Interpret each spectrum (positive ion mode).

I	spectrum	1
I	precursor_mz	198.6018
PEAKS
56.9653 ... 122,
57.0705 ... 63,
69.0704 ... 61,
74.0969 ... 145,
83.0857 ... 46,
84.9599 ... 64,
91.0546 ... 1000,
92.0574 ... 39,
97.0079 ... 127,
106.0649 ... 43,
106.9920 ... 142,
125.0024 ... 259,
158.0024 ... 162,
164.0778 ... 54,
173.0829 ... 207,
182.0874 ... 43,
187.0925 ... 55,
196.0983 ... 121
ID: No confident match or formula. Retention time: 6.4 min.

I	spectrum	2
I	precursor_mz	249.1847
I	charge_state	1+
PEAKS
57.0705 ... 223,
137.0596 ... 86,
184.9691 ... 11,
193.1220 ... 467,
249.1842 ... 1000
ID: Likely 3',5'-Bis(tert-butyl)-4'-hydroxyacetophenone, CC(=O)c1cc(C(C)(C)C)c(O)c(C(C)(C)C)c1 (C16H24O2, [M+H]+). Confidence 0.76. Retention time: 6.5 min.
Annotated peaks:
  57.0705: C4H9+
  137.0596: C8H9O2+
  193.1220: C12H17O2+ loss of C4H8
  249.1842: C16H25O2+ (precursor)
Ranked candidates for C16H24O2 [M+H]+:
  3',5'-Bis(tert-butyl)-4'-hydroxyacetophenone, CC(=O)c1cc(C(C)(C)C)c(O)c(C(C)(C)C)c1: 76%
  1-(3,5-ditert-butyl-2-hydroxyphenyl)ethanone, CC(=O)c1cc(C(C)(C)C)cc(C(C)(C)C)c1O: 3%
  7-tert-butyl-2,2,8-trimethyl-3,4-dihydrochromen-6-ol, Cc1c2c(cc(O)c1C(C)(C)C)CCC(C)(C)O2: 3%
  something else: 18%

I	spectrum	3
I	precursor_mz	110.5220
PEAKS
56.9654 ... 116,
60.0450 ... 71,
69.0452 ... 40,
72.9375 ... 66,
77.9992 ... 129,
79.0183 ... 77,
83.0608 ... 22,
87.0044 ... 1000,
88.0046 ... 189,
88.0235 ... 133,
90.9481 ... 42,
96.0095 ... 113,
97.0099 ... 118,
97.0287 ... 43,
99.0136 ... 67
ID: Unknown. Retention time: 6.5 min.

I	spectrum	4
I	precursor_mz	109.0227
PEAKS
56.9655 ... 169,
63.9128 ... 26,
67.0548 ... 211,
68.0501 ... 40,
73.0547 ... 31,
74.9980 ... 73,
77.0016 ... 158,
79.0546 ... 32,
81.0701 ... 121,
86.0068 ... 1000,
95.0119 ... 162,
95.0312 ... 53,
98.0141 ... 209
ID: Unassigned. Retention time: 6.5 min.

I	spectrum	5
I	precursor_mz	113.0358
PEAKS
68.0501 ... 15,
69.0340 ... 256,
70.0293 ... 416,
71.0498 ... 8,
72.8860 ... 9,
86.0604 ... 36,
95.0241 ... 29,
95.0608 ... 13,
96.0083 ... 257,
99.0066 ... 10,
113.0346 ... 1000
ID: [M+H]+ of C4H4N2O2; best candidate, uncertain: Uracil, O=c1cc[nH]c(=O)[nH]1. Confidence 0.52. Retention time: 6.6 min.
Annotated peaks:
  70.0293: C3H4NO+ loss of HNCO
  95.0241: C4H3N2O+ loss of H2O
  96.0083: C4H2NO2+ loss of NH3
  113.0346: C4H5N2O2+ (precursor)
Ranked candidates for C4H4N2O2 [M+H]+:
  Uracil, O=c1cc[nH]c(=O)[nH]1: 52%
  something else: 48%

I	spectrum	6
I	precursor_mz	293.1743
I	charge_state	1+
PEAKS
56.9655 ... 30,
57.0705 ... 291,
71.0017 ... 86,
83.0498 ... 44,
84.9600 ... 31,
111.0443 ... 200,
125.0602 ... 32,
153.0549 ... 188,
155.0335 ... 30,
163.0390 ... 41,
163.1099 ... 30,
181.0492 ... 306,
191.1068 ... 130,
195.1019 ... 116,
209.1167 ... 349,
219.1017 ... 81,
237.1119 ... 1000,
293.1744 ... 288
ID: Ion C17H25O4+, likely [M+H]+ of C17H24O4; structure open. Confidence 0.82. Retention time: 6.6 min.
Annotated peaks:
  57.0705: C4H9+
  83.0498: C5H7O+
  111.0443: C6H7O2+
  153.0549: C8H9O3+
  163.0390: C9H7O3+
  181.0492: C9H9O4+
  191.1068: C12H15O2+
  195.1019: C11H15O3+ loss of C6H10O
  209.1167: C12H17O3+ loss of C5H8O
  219.1017: C13H15O3+ loss of C4H10O
  237.1119: C13H17O4+ loss of C4H8
  293.1744: C17H25O4+ (precursor)

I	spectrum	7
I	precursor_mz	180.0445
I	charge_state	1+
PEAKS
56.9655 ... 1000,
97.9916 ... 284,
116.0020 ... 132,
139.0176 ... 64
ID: Probably not a sample metabolite as such: calcium adduct ion, CaC6H10N3O+. Confidence 0.90. Retention time: 6.6 min.

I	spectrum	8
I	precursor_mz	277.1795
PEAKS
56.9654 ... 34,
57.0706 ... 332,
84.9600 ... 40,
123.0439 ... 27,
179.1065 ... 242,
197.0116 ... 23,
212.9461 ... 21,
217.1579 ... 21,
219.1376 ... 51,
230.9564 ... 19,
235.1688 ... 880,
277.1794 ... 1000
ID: [M+H]+ of C17H24O3; a weak lead is (2,6-ditert-butyl-4-formylphenyl) acetate, CC(=O)Oc1c(C(C)(C)C)cc(C=O)cc1C(C)(C)C or something close to it. Confidence 0.51. Retention time: 6.6 min.
Annotated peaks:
  57.0706: C4H9+
  179.1065: C11H15O2+ loss of C6H10O
  219.1376: C14H19O2+ loss of C3H6O
  235.1688: C15H23O2+ loss of C2H2O
  277.1794: C17H25O3+ (precursor)
Ranked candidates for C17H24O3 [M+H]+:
  (2,6-ditert-butyl-4-formylphenyl) acetate, CC(=O)Oc1c(C(C)(C)C)cc(C=O)cc1C(C)(C)C: 38%
  (2,4-ditert-butyl-6-formylphenyl) acetate, CC(=O)Oc1c(C=O)cc(C(C)(C)C)cc1C(C)(C)C: 5%
  (3,6-ditert-butyl-2-formylphenyl) acetate, CC(=O)Oc1c(C(C)(C)C)ccc(C(C)(C)C)c1C=O: 3%
  CC(=O)OC=C1C=C(C(C)(C)C)C(=O)C(C(C)(C)C)=C1: 3%
  something else: 51%

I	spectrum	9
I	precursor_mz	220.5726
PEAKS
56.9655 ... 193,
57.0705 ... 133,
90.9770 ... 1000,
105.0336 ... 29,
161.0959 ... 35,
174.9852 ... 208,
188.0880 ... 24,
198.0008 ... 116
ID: Likely inorganic or metal-containing ion. Confidence 0.80. Retention time: 6.6 min.

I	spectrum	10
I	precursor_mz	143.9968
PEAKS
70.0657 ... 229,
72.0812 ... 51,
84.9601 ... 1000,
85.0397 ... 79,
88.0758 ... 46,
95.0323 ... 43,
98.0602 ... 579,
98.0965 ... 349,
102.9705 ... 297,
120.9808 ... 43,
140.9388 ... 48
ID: Unassigned. Retention time: 6.6 min.

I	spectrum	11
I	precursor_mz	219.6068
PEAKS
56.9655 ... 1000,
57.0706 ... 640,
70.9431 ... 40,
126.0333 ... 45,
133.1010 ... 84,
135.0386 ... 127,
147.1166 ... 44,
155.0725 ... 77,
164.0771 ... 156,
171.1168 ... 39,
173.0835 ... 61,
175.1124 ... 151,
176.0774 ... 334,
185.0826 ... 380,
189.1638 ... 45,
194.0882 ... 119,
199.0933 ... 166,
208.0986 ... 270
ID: No annotation. Retention time: 6.6 min.

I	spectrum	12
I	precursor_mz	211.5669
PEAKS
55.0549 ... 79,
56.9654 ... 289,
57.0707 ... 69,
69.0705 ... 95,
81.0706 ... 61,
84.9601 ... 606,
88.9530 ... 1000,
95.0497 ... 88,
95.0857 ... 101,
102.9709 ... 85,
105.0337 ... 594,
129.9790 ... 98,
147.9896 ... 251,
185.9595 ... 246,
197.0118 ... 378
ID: Unknown. Retention time: 6.6 min.

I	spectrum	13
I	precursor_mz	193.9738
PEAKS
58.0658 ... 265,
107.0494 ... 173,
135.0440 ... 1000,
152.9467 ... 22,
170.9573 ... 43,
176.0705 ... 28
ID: Unknown. Retention time: 6.7 min.

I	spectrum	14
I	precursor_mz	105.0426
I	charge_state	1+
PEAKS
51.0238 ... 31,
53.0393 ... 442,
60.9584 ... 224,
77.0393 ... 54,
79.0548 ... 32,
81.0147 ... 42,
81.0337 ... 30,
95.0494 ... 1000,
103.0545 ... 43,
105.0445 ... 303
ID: Small ions: 53.0393 C4H5+. Retention time: 6.7 min.

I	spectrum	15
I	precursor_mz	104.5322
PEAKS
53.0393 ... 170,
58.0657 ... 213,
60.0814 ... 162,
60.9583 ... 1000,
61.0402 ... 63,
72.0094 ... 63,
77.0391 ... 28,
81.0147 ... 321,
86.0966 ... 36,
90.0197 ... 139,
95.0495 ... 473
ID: No confident match or formula. Retention time: 6.7 min.

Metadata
Acquired on: Q Exactive Plus
Preparation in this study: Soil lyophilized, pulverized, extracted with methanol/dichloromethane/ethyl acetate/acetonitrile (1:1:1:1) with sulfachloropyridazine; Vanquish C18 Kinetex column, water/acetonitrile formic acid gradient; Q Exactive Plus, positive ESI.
State: AL
Extract: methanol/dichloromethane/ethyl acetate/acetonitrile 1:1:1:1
Material: backyard soil
Method: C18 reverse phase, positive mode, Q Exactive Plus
Setting: city: Ardmore
Project: Universtiy of Oklahoma USA soils 2019
